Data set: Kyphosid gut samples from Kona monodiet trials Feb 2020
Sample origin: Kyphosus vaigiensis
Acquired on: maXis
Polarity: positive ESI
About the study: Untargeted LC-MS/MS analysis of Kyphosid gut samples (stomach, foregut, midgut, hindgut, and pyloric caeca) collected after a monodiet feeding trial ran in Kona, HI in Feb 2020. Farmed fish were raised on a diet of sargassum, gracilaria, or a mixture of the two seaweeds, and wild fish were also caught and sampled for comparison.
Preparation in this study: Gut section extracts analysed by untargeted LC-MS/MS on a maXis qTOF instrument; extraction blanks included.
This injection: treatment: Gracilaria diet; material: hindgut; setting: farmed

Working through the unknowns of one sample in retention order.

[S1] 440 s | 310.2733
293.2660 181
292.2621 999 C19H34NO+ (loss of H2O)
266.2745 30
265.2701 56
264.2705 172
250.2129 54
222.1827 23
152.1369 22
124.0691 36
112.0676 21
111.0615 21
110.0525 195
109.0940 28
98.0525 26
Assignment: Ion formula probably C19H36NO2+. The call may need more than this one scan. (p = 0.51)

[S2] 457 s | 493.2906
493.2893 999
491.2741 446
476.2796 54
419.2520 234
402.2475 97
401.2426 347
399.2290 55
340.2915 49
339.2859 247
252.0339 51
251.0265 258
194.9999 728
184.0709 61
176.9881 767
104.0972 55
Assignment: Ion formula C22H47NaO8P+; adduct and structure open.

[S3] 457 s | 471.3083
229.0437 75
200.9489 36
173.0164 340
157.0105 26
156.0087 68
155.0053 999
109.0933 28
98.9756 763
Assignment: Ion formula probably C22H48O8P+.
